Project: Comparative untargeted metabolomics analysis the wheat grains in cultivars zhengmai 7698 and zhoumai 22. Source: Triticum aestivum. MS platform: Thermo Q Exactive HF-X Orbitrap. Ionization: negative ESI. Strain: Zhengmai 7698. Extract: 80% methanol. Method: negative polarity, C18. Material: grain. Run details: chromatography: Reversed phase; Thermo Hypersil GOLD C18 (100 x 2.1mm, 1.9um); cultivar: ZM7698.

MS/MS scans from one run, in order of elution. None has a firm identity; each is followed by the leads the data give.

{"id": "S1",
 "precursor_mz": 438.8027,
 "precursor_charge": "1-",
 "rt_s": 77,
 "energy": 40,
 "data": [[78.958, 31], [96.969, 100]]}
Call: Likely inorganic or metal-containing ion. The spectrum may be mixed.

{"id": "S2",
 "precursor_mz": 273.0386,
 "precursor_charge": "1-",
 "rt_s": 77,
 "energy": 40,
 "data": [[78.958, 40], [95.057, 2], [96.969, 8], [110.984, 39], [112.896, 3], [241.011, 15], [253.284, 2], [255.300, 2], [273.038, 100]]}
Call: Neutral losses: CH4O to 241.011, C6H10O5 to 110.984.

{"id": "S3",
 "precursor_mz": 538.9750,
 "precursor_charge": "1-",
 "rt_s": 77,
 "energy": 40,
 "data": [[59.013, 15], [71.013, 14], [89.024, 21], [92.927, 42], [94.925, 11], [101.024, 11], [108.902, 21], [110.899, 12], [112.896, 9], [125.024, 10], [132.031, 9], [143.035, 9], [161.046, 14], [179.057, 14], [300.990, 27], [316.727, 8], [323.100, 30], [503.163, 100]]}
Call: No annotation. The spectrum may be mixed.

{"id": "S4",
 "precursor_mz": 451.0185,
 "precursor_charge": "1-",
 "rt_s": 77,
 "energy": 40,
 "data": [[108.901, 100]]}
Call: Likely inorganic or metal-containing ion. This scan alone may not settle the call.

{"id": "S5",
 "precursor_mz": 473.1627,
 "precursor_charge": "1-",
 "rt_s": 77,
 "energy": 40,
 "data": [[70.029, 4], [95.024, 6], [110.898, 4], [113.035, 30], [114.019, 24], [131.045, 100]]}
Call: Ranked ion formulas (unconfirmed): C29H21N4O3-, score 0.17.

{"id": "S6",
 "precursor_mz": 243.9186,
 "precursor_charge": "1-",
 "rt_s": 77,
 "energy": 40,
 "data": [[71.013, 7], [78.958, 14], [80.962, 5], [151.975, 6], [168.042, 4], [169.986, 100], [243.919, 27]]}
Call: Likely inorganic or metal-containing ion.

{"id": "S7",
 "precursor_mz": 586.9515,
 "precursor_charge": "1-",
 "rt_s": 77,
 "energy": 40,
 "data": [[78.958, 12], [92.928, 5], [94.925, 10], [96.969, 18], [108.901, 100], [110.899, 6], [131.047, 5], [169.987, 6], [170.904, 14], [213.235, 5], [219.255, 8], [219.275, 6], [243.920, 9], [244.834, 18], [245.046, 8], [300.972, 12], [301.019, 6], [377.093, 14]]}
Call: Likely inorganic or metal-containing ion.

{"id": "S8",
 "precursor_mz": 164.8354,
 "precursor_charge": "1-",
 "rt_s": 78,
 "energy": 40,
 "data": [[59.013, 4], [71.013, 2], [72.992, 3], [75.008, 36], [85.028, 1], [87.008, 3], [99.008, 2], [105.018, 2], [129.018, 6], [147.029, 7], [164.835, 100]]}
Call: Likely inorganic or metal-containing ion. This scan alone may not settle the call.

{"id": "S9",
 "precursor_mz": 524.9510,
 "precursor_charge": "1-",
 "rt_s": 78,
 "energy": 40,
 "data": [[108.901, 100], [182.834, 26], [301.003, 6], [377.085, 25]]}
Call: Likely inorganic or metal-containing ion.

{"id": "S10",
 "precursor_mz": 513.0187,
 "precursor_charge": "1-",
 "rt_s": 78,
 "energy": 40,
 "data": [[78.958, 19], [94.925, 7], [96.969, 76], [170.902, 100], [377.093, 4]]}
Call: Likely inorganic or metal-containing ion.

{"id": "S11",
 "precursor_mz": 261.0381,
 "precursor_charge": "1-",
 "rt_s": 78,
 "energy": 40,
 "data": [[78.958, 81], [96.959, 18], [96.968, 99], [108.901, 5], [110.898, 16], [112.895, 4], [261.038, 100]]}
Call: Ranked ion formulas (unconfirmed): C6H14O9P-, score 0.84. If C6H14O9P-: fragments: 96.968 H2O4P-, 78.958 O3P-.

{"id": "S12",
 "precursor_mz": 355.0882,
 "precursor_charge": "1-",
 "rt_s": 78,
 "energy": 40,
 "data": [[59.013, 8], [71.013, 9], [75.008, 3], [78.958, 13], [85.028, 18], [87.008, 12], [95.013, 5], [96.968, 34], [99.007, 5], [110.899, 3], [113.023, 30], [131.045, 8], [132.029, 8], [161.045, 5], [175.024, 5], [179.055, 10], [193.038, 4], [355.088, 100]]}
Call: Neutral losses: C6H8O6 to 179.055, C6H12O6 to 175.024.

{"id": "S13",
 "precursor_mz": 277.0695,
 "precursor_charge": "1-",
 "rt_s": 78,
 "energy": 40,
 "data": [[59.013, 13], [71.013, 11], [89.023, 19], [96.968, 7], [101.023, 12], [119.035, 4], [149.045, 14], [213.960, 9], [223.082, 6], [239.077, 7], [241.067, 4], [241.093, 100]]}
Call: Likely formula C8H18O8 ([M+Cl]-, ion C8H18ClO8-).

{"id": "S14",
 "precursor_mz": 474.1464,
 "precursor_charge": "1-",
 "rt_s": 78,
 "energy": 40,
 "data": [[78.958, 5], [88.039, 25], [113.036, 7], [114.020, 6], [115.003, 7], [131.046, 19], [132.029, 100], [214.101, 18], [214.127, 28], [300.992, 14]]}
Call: Unknown.

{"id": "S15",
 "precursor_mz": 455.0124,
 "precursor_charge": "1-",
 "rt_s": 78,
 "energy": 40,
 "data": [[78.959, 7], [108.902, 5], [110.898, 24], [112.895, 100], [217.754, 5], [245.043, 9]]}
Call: Likely inorganic or metal-containing ion.
